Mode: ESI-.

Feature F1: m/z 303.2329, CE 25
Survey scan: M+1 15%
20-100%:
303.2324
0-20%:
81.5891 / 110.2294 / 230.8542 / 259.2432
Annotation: The ion is C20H31O2-. This scan alone may not settle the call. tR 17.8 min.

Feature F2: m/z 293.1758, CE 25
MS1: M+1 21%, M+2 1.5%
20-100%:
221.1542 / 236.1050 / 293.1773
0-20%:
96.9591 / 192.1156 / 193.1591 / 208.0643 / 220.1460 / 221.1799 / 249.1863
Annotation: Mass differences fit CO2 to 249.1863. Candidate ion formulas, none certain: C17H25O4- (60% of fragment height). Under C17H25O4-: fragments: 249.1863 C16H25O2-, 221.1542 C14H21O2-, 193.1591 C13H21O-. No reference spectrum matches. tR 18.2 min.

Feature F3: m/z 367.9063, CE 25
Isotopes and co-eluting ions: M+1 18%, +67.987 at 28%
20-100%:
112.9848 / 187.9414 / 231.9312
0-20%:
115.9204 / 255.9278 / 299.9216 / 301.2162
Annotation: Reads as inorganic or metal-containing ion. tR 18.1 min.

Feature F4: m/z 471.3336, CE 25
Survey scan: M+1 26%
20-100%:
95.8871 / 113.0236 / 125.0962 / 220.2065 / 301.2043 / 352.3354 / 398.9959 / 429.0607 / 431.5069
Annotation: The ion is C26H47O7-. This scan alone may not settle the call. tR 17.7 min.

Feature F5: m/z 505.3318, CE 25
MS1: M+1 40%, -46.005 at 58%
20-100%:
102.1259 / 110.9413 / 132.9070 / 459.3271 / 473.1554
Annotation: Best ion formula, uncertain: C33H45O4-. This scan alone may not settle the call. Much of the strong signal is not assigned to this ion. tR 17.7 min.

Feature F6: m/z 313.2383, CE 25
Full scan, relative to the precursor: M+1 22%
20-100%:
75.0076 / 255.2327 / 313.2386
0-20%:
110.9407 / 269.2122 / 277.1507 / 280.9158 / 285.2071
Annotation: Likely formula C18H34O4 ([M-H]-, ion C18H33O4-). tR 18.2 min.

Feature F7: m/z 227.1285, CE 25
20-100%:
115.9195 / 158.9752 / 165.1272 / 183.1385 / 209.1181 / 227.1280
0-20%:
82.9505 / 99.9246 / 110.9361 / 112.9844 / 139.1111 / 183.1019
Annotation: A weak lead: FA 12:2;O2, C12H20O4, [M-H]-. The spectrum may be mixed. tR 17.9 min.

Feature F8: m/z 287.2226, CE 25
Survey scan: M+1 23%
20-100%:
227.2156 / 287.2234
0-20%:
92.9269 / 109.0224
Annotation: Best ion formula, uncertain: C16H31O4-. This ion alone may not settle the call. tR 18.2 min.

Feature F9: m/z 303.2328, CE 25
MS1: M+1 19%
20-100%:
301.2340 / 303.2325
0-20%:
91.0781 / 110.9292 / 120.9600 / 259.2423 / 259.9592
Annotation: Best ion formula, uncertain: C20H31O2-. This scan alone may not settle the call. tR 18.0 min.

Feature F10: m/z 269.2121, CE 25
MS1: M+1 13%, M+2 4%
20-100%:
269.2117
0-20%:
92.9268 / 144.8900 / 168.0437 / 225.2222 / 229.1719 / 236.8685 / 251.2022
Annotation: The ion is C16H29O3-. tR 18.1 min.

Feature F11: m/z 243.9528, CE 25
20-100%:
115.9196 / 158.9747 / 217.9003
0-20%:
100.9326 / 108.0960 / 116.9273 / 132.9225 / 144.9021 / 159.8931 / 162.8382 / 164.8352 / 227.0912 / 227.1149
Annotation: Reads as inorganic or metal-containing ion. tR 18.2 min.

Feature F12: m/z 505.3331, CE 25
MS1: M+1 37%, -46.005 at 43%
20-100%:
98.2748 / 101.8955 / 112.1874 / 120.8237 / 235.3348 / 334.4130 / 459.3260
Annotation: Best ion formula, uncertain: C33H45O4-. This scan alone may not settle the call. Much of the strong signal is not assigned to this ion. tR 18.0 min.

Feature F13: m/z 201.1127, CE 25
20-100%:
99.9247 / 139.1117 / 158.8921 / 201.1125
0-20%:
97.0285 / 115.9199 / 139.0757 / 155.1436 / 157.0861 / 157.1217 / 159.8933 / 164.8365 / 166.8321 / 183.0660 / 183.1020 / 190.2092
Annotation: Likely formula C10H18O4 ([M-H]-, ion C10H17O4-). The spectrum may be mixed. tR 18.1 min.

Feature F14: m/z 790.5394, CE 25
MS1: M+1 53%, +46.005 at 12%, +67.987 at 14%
20-100%:
283.2633 [C18H35O2-] / 301.2133 / 327.2327 [C22H31O2-] / 480.3068 / 790.5377 [C45H77NO8P- (precursor)]
0-20%:
101.0874
Annotation: Likely formula C45H78NO8P ([M-H]-, ion C45H77NO8P-). Class: Glycerophospholipids. tR 17.7 min.

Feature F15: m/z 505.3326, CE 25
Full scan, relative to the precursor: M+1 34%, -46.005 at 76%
20-100%:
98.2740 / 451.5647 / 459.3262 [C32H43O2- (loss of CH2O2)]
Annotation: Best ion formula, uncertain: C33H45O4-. This scan alone may not settle the call. tR 17.9 min.

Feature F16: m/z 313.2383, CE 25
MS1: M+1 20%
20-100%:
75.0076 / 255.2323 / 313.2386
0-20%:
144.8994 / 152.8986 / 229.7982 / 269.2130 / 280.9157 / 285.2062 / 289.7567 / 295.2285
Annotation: Likely formula C18H34O4 ([M-H]-, ion C18H33O4-). tR 17.8 min.

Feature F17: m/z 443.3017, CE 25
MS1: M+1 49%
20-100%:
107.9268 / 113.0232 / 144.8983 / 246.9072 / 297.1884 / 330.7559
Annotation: Best ion formula, uncertain: C24H43O7-. This scan alone may not settle the call. Much of the strong signal is not assigned to this ion. tR 18.1 min.

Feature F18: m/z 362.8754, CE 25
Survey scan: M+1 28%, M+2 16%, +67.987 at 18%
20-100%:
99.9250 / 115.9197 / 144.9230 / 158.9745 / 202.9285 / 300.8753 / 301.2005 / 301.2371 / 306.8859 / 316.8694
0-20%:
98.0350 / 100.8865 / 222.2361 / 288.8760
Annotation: Reads as inorganic or metal-containing ion. tR 18.2 min.

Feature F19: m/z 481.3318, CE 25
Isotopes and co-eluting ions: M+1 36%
20-100%:
225.7713 / 407.7942 / 409.3118 [C28H41O2- (loss of C3H4O2)] / 418.9600 / 481.3279 [C31H45O4- (precursor)]
Annotation: Best ion formula, uncertain: C31H45O4-. This scan alone may not settle the call. tR 18.1 min.
Structure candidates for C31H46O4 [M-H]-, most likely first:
- Poricoic acid C, C=C(CCC(C(=O)O)C1CCC2(C)C3=CCC(C(=C)C)C(C)(CCC(=O)O)C3=CCC12C)C(C)C, p=0.25
- something else, p=0.75

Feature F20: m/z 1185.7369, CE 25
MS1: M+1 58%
20-100%:
105.9627 / 144.8931 / 147.9876 / 152.9952 [C3H6O5P-] / 167.9428 / 184.8565 / 279.2330 [C18H31O2-] / 301.2347 / 433.2351 [C21H38O7P-] / 450.9051 / 557.7268 / 695.4593 [C35H67O13-] / 1016.9791 / 1185.7311 [C63H111O16P2- (precursor)]
Annotation: Likely formula C63H112O16P2 ([M-H]-, ion C63H111O16P2-). This scan alone may not settle the call. tR 17.9 min.
Structure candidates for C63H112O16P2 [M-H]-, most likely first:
- CCCCCC=CCC=CCCCCCCCC(=O)OCC(O)COP(=O)(O)OCC(O)COP(=O)(O)OCC(COC(=O)CCCCCCCC=CCC=CCCCCC)OC(=O)CCCCCCCC=CCC=CCCCCC, p=0.28
- CCC=CCC=CCC=CCCCCCCCC(=O)OC(COC(=O)CCCCCCCCCC=CCCCCCC)COP(=O)(O)OCC(O)COP(=O)(O)OCC(O)COC(=O)CCCCCCCC=CCC=CCCCCC, p=0.03
- 1,2,2'-trilinoleoyl-,1'-monolysocardiolipin, CCCCCC=CCC=CCCCCCCCC(=O)OCC(COP(=O)(O)OCC(O)COP(=O)(O)OCC(CO)OC(=O)CCCCCCCC=CCC=CCCCCC)OC(=O)CCCCCCCC=CCC=CCCCCC, p=0.03
- something else, p=0.66

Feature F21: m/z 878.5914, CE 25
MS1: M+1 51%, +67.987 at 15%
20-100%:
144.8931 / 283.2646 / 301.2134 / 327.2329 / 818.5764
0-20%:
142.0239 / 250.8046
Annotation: Likely formula C48H84NO8P ([M+HCOO]-, ion C49H85NO10P-). tR 18.0 min.

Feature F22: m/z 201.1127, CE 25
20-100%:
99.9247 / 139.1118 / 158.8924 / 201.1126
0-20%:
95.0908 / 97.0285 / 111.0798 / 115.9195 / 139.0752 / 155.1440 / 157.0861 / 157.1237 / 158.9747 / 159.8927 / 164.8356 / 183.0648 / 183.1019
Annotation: Likely formula C10H18O4 ([M-H]-, ion C10H17O4-). The spectrum may be mixed. tR 17.7 min.

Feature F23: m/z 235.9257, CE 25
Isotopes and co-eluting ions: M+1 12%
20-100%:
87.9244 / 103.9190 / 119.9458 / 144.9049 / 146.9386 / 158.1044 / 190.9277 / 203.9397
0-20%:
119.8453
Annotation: Reads as inorganic or metal-containing ion. tR 18.1 min.

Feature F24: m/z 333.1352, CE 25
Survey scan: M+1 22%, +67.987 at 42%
20-100%:
265.1476 [C12H25O4S- (loss of CHNaO2)]
0-20%:
95.9480 / 227.8989 / 242.8247
Annotation: Likely Dodecyl sulfate, CCCCCCCCCCCCOS(=O)(=O)O or a close isomer (C12H26O4S, [M-H+HCOONa]-). This ion alone may not settle the call. tR 17.9 min.

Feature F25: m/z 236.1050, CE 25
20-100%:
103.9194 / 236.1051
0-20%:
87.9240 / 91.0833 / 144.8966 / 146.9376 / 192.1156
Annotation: Reads as inorganic or metal-containing ion. The spectrum may be mixed. tR 17.8 min.

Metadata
Source: Mus musculus
Mass spectrometer: Thermo Q Exactive Plus Orbitrap
Sample: genotype: wild type; treatment: 24 h fasting then N-acetylcysteine; method: negative mode, reversed phase C18; time: 3 h NAC; material: liver; chromatography: Reversed phase; ACQUITY UPLC CSH C18 (100 x 2.1mm,1.7um)
Dataset: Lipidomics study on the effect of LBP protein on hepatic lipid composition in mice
